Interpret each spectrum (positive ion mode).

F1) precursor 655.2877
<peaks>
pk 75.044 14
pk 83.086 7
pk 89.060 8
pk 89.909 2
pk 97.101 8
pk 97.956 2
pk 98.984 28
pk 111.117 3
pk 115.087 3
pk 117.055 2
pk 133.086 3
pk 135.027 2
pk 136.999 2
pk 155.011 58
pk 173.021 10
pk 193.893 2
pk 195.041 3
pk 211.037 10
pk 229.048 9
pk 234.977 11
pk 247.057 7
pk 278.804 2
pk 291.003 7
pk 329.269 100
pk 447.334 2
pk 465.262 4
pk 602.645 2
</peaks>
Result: Low-mass fragments fit 97.101 C7H13+, 89.060 C4H9O2+, 83.086 C6H11+, 75.044 C3H7O2+. RT 281 s.

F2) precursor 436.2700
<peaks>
pk 95.086 4 = C7H11+
pk 107.086 3
pk 109.101 3
pk 119.086 2
pk 121.101 8 = C9H13+
pk 133.101 2
pk 135.117 3
pk 147.117 5 = C11H15+
pk 159.117 3
pk 161.133 3
pk 167.107 2
pk 173.133 4 = C13H17+
pk 175.148 4
pk 193.122 5 = C12H17O2+
pk 219.138 5 = C14H19O2+
pk 245.154 3
pk 273.148 7 = C17H21O3+
pk 281.226 12 = C21H29+
pk 285.148 2
pk 291.210 3
pk 309.221 21 = C22H29O+
pk 327.232 58 = C22H31O2+
pk 337.216 10 = C23H29O2+
pk 355.227 100 = C23H31O3+
pk 373.238 50 = C23H33O4+
pk 383.222 8 = C24H31O4+
pk 401.233 93 = C24H33O5+
pk 419.243 14 = C24H35O6+
</peaks>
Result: Tentatively CC(C)C1=CC23CCC4C(C)(C(=O)O)CCCC4(C)C2CC1C(C(=O)O)C3C(=O)O or a related isomer (C24H34O6, [M+NH4]+). Confidence 0.51. RT 283 s.
Chance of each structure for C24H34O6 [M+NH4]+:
CC(C)C1=CC23CCC4C(C)(C(=O)O)CCCC4(C)C2CC1C(C(=O)O)C3C(=O)O (36%)
CC(C)C1=CC23CCC4C(C)(C(=O)O)CCCC4(C)C2CC1C(OC=O)C3C(=O)O (6%)
CC(C)C12C=C3C(CC4C(C)(C(=O)O)CCCC4(C)C3CC1)C(C(=O)O)C2C(=O)O (4%)
something else (54%)

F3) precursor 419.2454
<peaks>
pk 85.101 6 = C6H13+
pk 95.086 8 = C7H11+
pk 107.085 7 = C8H11+
pk 121.101 13 = C9H13+
pk 133.101 6 = C10H13+
pk 135.117 7 = C10H15+
pk 144.081 6
pk 147.117 12 = C11H15+
pk 149.024 18 = C8H5O3+
pk 154.086 10
pk 159.117 7 = C12H15+
pk 161.133 7 = C12H17+
pk 172.097 17
pk 173.133 13 = C13H17+
pk 175.148 6 = C13H19+
pk 193.122 8 = C12H17O2+
pk 205.123 5 = C13H17O2+
pk 219.139 7 = C14H19O2+
pk 273.149 5 = C17H21O3+
pk 281.226 24 = C21H29+
pk 291.211 8 = C22H27+
pk 309.221 33 = C22H29O+
pk 327.232 100 = C22H31O2+
pk 337.216 40 = C23H29O2+
pk 355.227 60 = C23H31O3+
pk 373.238 57 = C23H33O4+
pk 383.222 10 = C24H31O4+
pk 401.233 22 = C24H33O5+
</peaks>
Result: Tentatively CC(C)C1=CC23CCC4C(C)(C(=O)O)CCCC4(C)C2CC1C(C(=O)O)C3C(=O)O or a related isomer (C24H34O6, [M+H]+). Confidence 0.51. RT 288 s.
Chance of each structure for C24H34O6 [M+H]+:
CC(C)C1=CC23CCC4C(C)(C(=O)O)CCCC4(C)C2CC1C(C(=O)O)C3C(=O)O (27%)
CC(C)C1=CC23CCC4C(C)(C(=O)O)CCCC4(C)C2CC1C(OC=O)C3C(=O)O (3%)
something else (70%)

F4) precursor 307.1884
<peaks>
pk 81.070 7 = C6H9+
pk 85.065 19 = C5H9O+
pk 95.086 8 = C7H11+
pk 107.086 5 = C8H11+
pk 109.065 7 = C7H9O+
pk 109.101 9 = C8H13+
pk 111.044 5 = C6H7O2+
pk 119.086 7 = C9H11+
pk 121.101 10 = C9H13+
pk 123.081 8 = C8H11O+
pk 125.096 5 = C8H13O+
pk 133.101 6 = C10H13+
pk 145.101 11 = C11H13+
pk 147.117 9 = C11H15+
pk 159.117 7 = C12H15+
pk 163.112 8 = C11H15O+
pk 165.128 8 = C11H17O+
pk 214.132 8
pk 243.211 8
pk 249.149 7
pk 249.182 35 = C14H26NaO2+
pk 251.118 39
pk 253.195 8
pk 271.205 31
pk 272.172 5
pk 279.112 24
pk 289.216 46
pk 307.187 100 = C16H28NaO4+ (precursor)
</peaks>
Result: Tentative composition C16H28NaO4+. Confidence 0.52. RT 288 s.

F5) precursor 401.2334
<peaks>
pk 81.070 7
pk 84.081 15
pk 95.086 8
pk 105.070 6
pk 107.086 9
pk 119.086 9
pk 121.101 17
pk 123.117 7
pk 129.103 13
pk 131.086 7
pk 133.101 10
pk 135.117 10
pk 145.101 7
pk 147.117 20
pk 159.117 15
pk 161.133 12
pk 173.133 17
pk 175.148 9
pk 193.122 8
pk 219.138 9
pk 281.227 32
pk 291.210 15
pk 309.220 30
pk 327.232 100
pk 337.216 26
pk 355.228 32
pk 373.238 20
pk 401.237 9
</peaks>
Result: Mass differences fit CO to 373.238, CH2O2 to 355.228, C2H2O3 to 327.232. Low-mass fragments fit 173.133 C13H17+, 161.133 C12H17+, 159.117 C12H15+, 147.117 C11H15+, 145.101 C11H13+, 135.117 C10H15+, 133.101 C10H13+, 131.086 C10H11+, 129.103 C6H13N2O+, 123.117 C9H15+, 121.101 C9H13+, 119.086 C9H11+, 107.086 C8H11+, 105.070 C8H9+, 95.086 C7H11+, 84.081 C5H10N+, 81.070 C6H9+. RT 288 s.

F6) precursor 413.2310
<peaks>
pk 83.086 21 = C6H11+
pk 95.085 2
pk 98.984 18 = H4O4P+
pk 101.096 35 = C6H13O+
pk 115.076 97 = C6H11O2+
pk 123.081 3
pk 143.010 14 = C2H8O5P+
pk 149.938 1
pk 155.010 19 = C3H8O5P+
pk 159.116 2
pk 199.073 100 = C6H16O5P+
pk 228.159 2
pk 243.100 2
pk 299.161 59 = C12H28O6P+
pk 349.931 2
</peaks>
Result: C18H38O8P+; most likely C18H37O8P as [M+H]+. No structure assigned. Likely class: Organic phosphoric acids and derivatives. Confidence 0.84. RT 291 s.

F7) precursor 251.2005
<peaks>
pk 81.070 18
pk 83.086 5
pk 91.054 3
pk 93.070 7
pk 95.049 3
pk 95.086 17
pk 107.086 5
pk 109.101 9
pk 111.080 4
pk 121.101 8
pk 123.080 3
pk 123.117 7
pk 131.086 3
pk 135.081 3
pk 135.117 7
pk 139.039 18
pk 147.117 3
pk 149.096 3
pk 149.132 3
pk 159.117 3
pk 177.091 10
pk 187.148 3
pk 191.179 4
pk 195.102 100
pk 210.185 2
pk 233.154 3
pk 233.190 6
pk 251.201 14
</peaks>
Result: Tentative composition C16H27O2+. RT 293 s.

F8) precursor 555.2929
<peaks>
pk 81.034 4
pk 81.070 12 = C6H9+
pk 83.086 10 = C6H11+
pk 85.101 6 = C6H13+
pk 89.060 2
pk 95.086 18 = C7H11+
pk 97.101 8 = C7H13+
pk 98.984 25 = H4O4P+
pk 109.028 3
pk 109.101 14 = C8H13+
pk 111.117 3
pk 123.117 5 = C9H15+
pk 125.133 1
pk 128.107 5
pk 137.133 4
pk 151.148 2
pk 155.011 100 = C3H8O5P+
pk 239.238 2
pk 243.026 1
pk 313.273 74 = C19H37O3+
pk 317.063 5 = C9H18O10P+
pk 329.269 1
pk 330.273 5
pk 393.240 7 = C19H38O6P+
pk 401.290 4 = C22H41O6+
pk 447.351 4
pk 465.280 3
pk 537.281 4
</peaks>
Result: Likely the lipid LPI 16:0 (C25H49O12P, [M+H-H2O]+). Confidence 0.82. RT 296 s.

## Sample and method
Organism: Amycolatopsis
Instrument: Q-Exactive
Preparation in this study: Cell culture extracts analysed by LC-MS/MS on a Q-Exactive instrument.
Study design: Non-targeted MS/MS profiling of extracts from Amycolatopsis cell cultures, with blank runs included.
Method: Q-Exactive LC-MS/MS
Material: cell culture extract
Dataset: Amycolatopsis Extracts
